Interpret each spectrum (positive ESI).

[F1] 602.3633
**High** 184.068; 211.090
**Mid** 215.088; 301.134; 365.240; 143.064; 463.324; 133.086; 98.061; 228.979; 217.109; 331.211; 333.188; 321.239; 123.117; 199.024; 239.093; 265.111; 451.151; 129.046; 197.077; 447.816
Low-mass fragments fit 123.117 C9H15+, 98.061 C5H8NO+. Formula: undetermined. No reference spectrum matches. Eluted at 6.9 min.

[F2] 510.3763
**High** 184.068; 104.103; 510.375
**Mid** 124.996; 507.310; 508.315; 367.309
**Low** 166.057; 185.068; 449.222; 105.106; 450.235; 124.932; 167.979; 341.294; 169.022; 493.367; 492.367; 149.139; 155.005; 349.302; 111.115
Tentative composition C26H57NO4PS+. Eluted at 7.0 min.

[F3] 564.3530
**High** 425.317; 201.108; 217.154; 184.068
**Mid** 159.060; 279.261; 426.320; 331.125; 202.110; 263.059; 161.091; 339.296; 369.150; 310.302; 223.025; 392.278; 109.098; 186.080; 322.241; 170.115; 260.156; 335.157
Low-mass fragments fit 161.091 C6H13N2O3+. Formula: undetermined. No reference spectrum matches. Eluted at 7.2 min.

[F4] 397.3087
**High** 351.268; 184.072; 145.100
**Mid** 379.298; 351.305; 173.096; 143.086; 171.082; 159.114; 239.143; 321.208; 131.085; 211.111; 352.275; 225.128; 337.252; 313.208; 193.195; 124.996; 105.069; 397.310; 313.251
Losses from the precursor: H2O to 379.298, CH2O2 to 351.305, C2H6O to 351.268. Low-mass fragments fit 131.085 C10H11+. Formula: undetermined. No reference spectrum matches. Eluted at 7.5 min.

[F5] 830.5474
**High** 184.072; 647.484
**Mid** 771.474 [C39H73NaO11P+ loss of C3H9N]; 830.548 [C42H82NNaO11P+ precursor]; 648.486; 772.477; 185.073
**Low** 397.306; 773.482; 146.984 [C4H4O4P+]; 415.317; 369.332 [C23H45O3+]; 506.227; 478.333 [C24H48NO8+]; 649.491; 124.999; 829.033; 315.209; 827.521; 267.181 [C12H27O6+]; 186.087; 411.709
Tentative composition C42H82NNaO11P+. Eluted at 7.5 min.

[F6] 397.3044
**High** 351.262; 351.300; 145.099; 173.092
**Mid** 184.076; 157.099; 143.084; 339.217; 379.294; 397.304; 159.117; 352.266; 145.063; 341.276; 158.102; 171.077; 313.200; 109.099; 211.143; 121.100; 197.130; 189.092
Losses from the precursor: H2O to 379.294, CH2O2 to 351.300, C2H6O to 351.262. Low-mass fragments fit 159.117 C12H15+. Formula candidates: C25H42NaO2+ (score 0.16, explains 68%). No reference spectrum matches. Eluted at 7.5 min.

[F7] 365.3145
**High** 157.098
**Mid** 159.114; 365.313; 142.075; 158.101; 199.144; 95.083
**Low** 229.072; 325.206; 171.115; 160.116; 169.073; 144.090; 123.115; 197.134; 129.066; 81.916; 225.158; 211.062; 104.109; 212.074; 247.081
Formula: undetermined. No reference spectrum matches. Eluted at 7.5 min.

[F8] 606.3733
**High** 215.091 [C10H15O5+]
**Mid** 113.059 [C6H9O2+]; 392.288 [C20H43NO4P+]; 141.053 [C7H9O3+]; 294.313 [C20H40N+]; 307.297 [C21H39O+]; 114.062; 216.095
**Low** 155.009 [C3H8O5P+]; 183.008; 295.319; 465.357 [C28H49O5+]; 140.069 [C7H10NO2+]; 109.026; 497.284 [C23H46O9P+]; 97.105; 99.043 [C5H7O2+]; 184.074; 159.065 [C7H11O4+]; 277.047; 461.735; 129.056
Tentative composition C30H57NO9P+. A better scan would help confirm this. Eluted at 8.1 min.

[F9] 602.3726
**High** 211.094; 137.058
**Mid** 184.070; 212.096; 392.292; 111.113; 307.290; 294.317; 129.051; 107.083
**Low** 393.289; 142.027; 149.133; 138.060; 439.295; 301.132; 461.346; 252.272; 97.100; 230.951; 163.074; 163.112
Low-mass fragments fit 149.133 C11H17+, 97.100 C7H13+. Formula: undetermined. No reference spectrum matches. Eluted at 8.9 min.

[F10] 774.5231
**High** 184.073
**Mid** 264.266 [C18H34N+]; 173.080 [C8H13O4+]; 364.258 [C18H39NO4P+]; 375.250 [C23H35O4+]; 591.533 [C38H71O4+]; 185.078; 138.055 [C7H8NO2+]
**Low** 204.086 [C8H14NO5+]; 592.538; 393.258 [C30H33+]; 205.098 [C9H18O3P+]; 339.289 [C21H39O3+]; 266.285 [C18H36N+]; 186.077; 126.057; 615.494 [C39H67O5+]; 279.264; 262.259; 129.054 [C6H9O3+]; 161.132 [C12H17+]; 185.130
Tentative composition C41H77NO10P+. Eluted at 9.0 min.

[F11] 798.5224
**High** 184.072
**Mid** 407.239; 796.510; 185.076; 279.283; 391.240
**Low** 152.114; 409.249; 504.339; 204.083 [C6H15NNaO5+]; 307.296; 389.230; 782.525; 435.272; 264.268 [C18H34N+]; 121.096; 469.189; 292.296 [C18H39NNa+]; 265.261; 536.497; 147.077 [C8H12NaO+]; 408.240
Tentative composition C41H78NNaO10P+. Another ion of the same compound would help confirm this. Eluted at 9.0 min.

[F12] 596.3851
**High** 411.380 [C26H51O3+]
**Mid** 424.367; 141.020; 106.049 [C3H8NO3+]; 264.269 [C18H34N+]; 424.401; 411.422; 184.071; 185.070; 183.214; 366.052; 260.053; 505.351; 243.233 [C15H31O2+]; 125.094 [C8H13O+]; 355.365; 461.079; 347.199 [C17H32O5P+]; 403.707; 162.134; 242.137 [C12H20NO4+]; 310.298
A weak lead: LPS 23:0, C29H58NO9P, [M+H]+. A better scan would help confirm this. Eluted at 9.0 min.

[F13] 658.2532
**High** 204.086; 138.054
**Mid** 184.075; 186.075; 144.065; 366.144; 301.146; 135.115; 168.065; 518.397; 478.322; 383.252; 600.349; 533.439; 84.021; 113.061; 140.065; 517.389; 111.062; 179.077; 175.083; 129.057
Low-mass fragments fit 144.065 C6H10NO3+, 113.061 C6H9O2+. Formula: undetermined. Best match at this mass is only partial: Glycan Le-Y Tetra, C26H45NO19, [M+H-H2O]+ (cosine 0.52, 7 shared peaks). Eluted at 9.2 min.

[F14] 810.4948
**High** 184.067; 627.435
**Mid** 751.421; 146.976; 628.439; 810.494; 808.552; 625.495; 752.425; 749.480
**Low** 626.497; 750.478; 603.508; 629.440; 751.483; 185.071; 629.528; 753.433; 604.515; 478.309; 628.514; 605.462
Tentative composition C45H74NNaO8P+. Another ion of the same compound would help confirm this. Eluted at 9.6 min.

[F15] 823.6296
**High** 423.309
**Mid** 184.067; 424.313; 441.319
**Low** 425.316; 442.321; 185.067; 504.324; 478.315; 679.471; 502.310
Tentative composition C46H88NaO10+. Eluted at 9.6 min.

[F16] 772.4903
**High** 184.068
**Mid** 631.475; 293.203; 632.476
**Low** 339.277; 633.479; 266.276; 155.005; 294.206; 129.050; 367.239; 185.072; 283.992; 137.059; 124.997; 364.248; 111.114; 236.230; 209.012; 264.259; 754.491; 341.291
Tentative composition C44H71NO8P+. Much of the strong signal is not assigned to this ion. Eluted at 9.8 min.

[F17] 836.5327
**High** 184.072; 653.470
**Mid** 777.458 [C41H71NaO10P+ loss of C3H9N]; 836.529 [C44H80NNaO10P+ precursor]; 654.473; 778.463; 236.235; 146.981 [C2H5NaO4P+]
**Low** 577.506; 655.484; 492.470; 651.444; 654.612; 654.550; 185.077; 264.267; 265.246; 653.551; 652.459; 204.084; 495.214; 779.456
Tentative composition C44H80NNaO10P+. Another ion of the same compound would help confirm this. Eluted at 9.8 min.

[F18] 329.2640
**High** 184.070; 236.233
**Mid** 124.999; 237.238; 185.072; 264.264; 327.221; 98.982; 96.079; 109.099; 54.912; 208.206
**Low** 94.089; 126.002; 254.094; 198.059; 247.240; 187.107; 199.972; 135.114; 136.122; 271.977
Formula: undetermined. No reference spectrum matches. Eluted at 9.8 min.

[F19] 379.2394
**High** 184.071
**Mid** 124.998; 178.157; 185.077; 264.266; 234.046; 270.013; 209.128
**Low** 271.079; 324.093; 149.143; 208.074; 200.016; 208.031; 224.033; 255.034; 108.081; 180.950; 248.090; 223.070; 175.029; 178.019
Low-mass fragments fit 108.081 C7H10N+. Formula: undetermined. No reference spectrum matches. Eluted at 10.1 min.

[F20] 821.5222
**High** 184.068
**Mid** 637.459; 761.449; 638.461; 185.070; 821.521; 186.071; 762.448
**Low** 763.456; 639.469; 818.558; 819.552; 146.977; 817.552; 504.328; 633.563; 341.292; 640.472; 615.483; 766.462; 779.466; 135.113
Tentative composition C44H79NaO10P+. Another ion of the same compound would help confirm this. Much of the strong signal is not assigned to this ion. Eluted at 10.4 min.

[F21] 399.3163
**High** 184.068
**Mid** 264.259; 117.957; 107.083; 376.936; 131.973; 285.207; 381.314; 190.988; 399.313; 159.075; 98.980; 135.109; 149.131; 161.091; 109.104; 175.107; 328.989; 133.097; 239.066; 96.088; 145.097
Low-mass fragments fit 161.091 C6H13N2O3+. Formula: undetermined. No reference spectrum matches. Eluted at 10.7 min.

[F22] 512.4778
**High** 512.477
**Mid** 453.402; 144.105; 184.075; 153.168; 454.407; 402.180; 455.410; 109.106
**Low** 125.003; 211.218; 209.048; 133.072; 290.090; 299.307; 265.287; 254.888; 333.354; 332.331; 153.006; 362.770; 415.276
Losses from the precursor: C3H9N to 453.402. Formula: undetermined. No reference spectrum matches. Eluted at 10.8 min.

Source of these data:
Species: Homo sapiens
Instrument: maXis
Preparation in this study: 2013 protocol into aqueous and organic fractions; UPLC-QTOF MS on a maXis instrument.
Method: organic extract, maXis
Material: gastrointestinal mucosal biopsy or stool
Data set: Human dataset
Tags: Human, Gastrointestinal tract
